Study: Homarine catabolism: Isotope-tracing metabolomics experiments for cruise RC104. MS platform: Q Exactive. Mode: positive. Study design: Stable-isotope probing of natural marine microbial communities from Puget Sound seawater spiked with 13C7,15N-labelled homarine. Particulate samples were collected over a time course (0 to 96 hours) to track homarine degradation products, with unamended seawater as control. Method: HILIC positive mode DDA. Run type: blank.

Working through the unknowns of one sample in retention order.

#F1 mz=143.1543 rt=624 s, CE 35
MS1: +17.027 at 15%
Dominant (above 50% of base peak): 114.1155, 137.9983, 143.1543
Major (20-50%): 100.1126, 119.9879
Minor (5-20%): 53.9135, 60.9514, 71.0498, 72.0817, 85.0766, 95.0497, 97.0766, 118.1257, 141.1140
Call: Best ion formula, uncertain: C8H19N2+. Estimated probability 0.56.
Peak assignments: 143.1543 = C8H19N2+ precursor; 100.1126 = C6H14N+ (loss of C2H5N); 85.0766 = C4H9N2+ (loss of C4H10); 72.0817 = C4H10N+ (loss of C4H9N)

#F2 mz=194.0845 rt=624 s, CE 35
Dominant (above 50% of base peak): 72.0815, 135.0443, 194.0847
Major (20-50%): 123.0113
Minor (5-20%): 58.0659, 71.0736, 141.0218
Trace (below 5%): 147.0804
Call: Best ion formula, uncertain: C7H16NO3S+. Estimated probability 0.77. The spectrum may be mixed.
Peak assignments: 194.0847 = C7H16NO3S+ precursor; 123.0113 = C3H7O3S+ (loss of C4H9N); 72.0815 = C4H10N+; 58.0659 = C3H8N+

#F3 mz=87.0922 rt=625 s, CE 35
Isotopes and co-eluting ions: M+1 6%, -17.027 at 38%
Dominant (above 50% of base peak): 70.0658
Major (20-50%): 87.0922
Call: C4H11N2+; most likely C4H10N2 as [M+H]+. No structure assigned. Estimated probability 0.85.
Peak assignments: 87.0922 = C4H11N2+ precursor; 70.0658 = C4H8N+ (loss of NH3)
Ranked candidates for C4H10N2 [M+H]+: 2-methylprop-1-ene-1,1-diamine, CC(C)=C(N)N: 0.11; 1-imino-2-methylpropan-2-amine, CC(C)(N)C=N: 0.04; but-3-ene-1,1-diamine, C=CCC(N)N: 0.04; 2-(methylideneamino)propan-2-amine, C=NC(C)(C)N: 0.04; pyrrolidin-3-amine, NC1CCNC1: 0.03; something else: 0.74

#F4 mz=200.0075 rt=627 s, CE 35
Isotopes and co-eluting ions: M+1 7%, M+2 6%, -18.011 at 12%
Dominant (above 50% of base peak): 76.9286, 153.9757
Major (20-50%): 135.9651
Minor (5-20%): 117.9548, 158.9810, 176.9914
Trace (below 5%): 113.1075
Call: Reads as inorganic or metal-containing ion. Estimated probability 0.80.

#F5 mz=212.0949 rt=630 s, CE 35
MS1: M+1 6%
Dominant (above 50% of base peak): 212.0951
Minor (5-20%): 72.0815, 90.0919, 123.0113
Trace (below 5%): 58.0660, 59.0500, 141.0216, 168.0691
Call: The ion is C7H18NO4S+. Class: Organic sulfonic acids and derivatives. Estimated probability 1.00.
Peak assignments: 212.0951 = C7H18NO4S+ precursor; 168.0691 = C5H14NO3S+ (loss of C2H4O); 141.0216 = C3H9O4S+ (loss of C4H9N); 123.0113 = C3H7O3S+ (loss of C4H11NO); 90.0919 = C4H12NO+; 72.0815 = C4H10N+; 59.0500 = C3H7O+; 58.0660 = C3H8N+
Ranked candidates for C7H17NO4S [M+H]+: C[N+](C)(CCO)CCCS(=O)(=O)[O-]: 0.30; something else: 0.70

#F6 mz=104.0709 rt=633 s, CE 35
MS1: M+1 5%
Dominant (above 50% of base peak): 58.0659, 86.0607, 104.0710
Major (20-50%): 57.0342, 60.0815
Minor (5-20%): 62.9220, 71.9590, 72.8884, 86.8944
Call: [M+H]+ of C4H9NO2; a weak lead is 3-aminoisobutanoic acid, CC(CN)C(=O)O or something close to it. Estimated probability 0.55.
Peak assignments: 104.0710 = C4H10NO2+ precursor; 86.0607 = C4H8NO+ (loss of H2O); 60.0815 = C3H10N+ (loss of CO2); 58.0659 = C3H8N+ (loss of CH2O2); 57.0342 = C3H5O+ (loss of CH5NO)
Ranked candidates for C4H9NO2 [M+H]+: 3-aminoisobutanoic acid, CC(CN)C(=O)O: 0.34; something else: 0.66

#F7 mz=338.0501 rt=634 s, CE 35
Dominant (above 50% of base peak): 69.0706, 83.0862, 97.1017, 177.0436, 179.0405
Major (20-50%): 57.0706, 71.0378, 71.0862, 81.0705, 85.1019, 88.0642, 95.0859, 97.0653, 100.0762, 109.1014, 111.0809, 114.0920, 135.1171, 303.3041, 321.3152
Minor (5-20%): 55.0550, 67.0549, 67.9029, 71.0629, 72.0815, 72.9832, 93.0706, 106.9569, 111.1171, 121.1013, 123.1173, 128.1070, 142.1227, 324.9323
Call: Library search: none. Formula: undetermined. Small ions: 135.1171 C10H15+, 128.1070 C7H14NO+, 123.1173 C9H15+, 121.1013 C9H13+, 114.0920 C6H12NO+, 111.1171 C8H15+, 111.0809 C7H11O+, 109.1014 C8H13+, 100.0762 C5H10NO+, 97.1017 C7H13+, 97.0653 C6H9O+, 95.0859 C7H11+, 93.0706 C7H9+, 85.1019 C6H13+, 83.0862 C6H11+, 81.0705 C6H9+.

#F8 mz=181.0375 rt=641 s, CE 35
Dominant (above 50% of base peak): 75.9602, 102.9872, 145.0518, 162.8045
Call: Reads as inorganic or metal-containing ion. Estimated probability 0.65.

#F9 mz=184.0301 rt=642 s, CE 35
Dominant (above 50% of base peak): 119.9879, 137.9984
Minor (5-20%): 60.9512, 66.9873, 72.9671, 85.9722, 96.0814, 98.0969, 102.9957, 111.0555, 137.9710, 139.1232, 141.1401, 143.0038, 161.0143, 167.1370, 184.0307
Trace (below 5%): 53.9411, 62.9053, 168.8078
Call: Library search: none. Formula: undetermined. Small ions: 111.0555 C5H7N2O+. The spectrum may be mixed.

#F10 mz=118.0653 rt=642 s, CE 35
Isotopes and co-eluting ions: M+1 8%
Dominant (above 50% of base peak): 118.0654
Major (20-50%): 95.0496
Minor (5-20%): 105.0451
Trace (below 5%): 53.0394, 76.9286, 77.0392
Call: Best ion formula, uncertain: C8H8N+.

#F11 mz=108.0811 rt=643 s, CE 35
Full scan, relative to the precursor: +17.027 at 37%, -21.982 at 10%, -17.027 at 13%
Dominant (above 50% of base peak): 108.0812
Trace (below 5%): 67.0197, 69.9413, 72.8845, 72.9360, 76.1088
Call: Best ion formula, uncertain: C7H10N+. This scan alone may not settle the call.

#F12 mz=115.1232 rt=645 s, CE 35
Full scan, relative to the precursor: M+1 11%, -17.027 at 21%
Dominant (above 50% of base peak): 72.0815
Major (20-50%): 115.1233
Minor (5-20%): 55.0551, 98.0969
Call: C6H15N2+; most likely C6H14N2 as [M+H]+. No structure assigned. Estimated probability 0.73.
Peak assignments: 115.1233 = C6H15N2+ precursor; 98.0969 = C6H12N+ (loss of NH3); 72.0815 = C4H10N+ (loss of C2H5N); 55.0551 = C4H7+ (loss of C2H8N2)
Ranked candidates for C6H14N2 [M+H]+: 2,4,5-trimethylimidazolidine, CC1NC(C)C(C)N1: 0.05; 2-methyl-1,3-diazepane, CC1NCCCCN1: 0.04; N'-ethenylbutane-1,4-diamine, C=CNCCCCN: 0.04; 2-(aziridin-1-yl)-2-methylpropan-1-amine, CC(C)(CN)N1CC1: 0.03; something else: 0.84

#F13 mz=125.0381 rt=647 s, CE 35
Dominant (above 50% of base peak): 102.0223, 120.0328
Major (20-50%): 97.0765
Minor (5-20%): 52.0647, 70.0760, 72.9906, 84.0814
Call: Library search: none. Formula: undetermined. The spectrum may be mixed.

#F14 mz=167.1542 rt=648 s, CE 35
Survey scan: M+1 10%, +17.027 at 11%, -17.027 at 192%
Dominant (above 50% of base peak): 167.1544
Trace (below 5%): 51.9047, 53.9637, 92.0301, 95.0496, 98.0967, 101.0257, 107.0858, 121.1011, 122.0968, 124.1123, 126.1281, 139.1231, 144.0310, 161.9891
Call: Best ion formula, uncertain: C10H19N2+. Estimated probability 0.89.
Peak assignments: 167.1544 = C10H19N2+ precursor; 139.1231 = C8H15N2+ (loss of C2H4); 126.1281 = C8H16N+ (loss of C2H3N); 124.1123 = C8H14N+ (loss of C2H5N); 122.0968 = C8H12N+ (loss of C2H7N); 121.1011 = C9H13+ (loss of CH6N2); 107.0858 = C8H11+ (loss of C2H8N2); 98.0967 = C6H12N+ (loss of C4H7N)

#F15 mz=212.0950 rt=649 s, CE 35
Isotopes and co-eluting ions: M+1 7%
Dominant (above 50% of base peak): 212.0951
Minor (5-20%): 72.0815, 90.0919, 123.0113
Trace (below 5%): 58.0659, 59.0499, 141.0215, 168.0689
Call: The ion is C7H18NO4S+. Class: Organic sulfonic acids and derivatives. Estimated probability 1.00.
Peak assignments: 212.0951 = C7H18NO4S+ precursor; 168.0689 = C5H14NO3S+ (loss of C2H4O); 141.0215 = C3H9O4S+ (loss of C4H9N); 123.0113 = C3H7O3S+ (loss of C4H11NO); 90.0919 = C4H12NO+; 72.0815 = C4H10N+; 59.0499 = C3H7O+; 58.0659 = C3H8N+
Ranked candidates for C7H17NO4S [M+H]+: C[N+](C)(CCO)CCCS(=O)(=O)[O-]: 0.30; something else: 0.70

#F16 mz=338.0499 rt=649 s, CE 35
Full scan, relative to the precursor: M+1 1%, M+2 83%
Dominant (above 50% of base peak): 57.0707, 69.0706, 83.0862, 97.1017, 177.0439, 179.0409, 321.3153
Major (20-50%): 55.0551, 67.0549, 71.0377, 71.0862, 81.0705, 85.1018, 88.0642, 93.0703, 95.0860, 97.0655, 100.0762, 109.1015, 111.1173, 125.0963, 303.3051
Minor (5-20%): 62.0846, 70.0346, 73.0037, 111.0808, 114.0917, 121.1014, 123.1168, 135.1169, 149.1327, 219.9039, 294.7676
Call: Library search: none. Formula: undetermined. Small ions: 135.1169 C10H15+, 125.0963 C8H13O+, 123.1168 C9H15+, 121.1014 C9H13+, 114.0917 C6H12NO+, 111.1173 C8H15+, 111.0808 C7H11O+, 109.1015 C8H13+, 100.0762 C5H10NO+, 97.1017 C7H13+, 97.0655 C6H9O+, 95.0860 C7H11+, 93.0703 C7H9+, 85.1018 C6H13+, 83.0862 C6H11+, 81.0705 C6H9+, 67.0549 C5H7+.
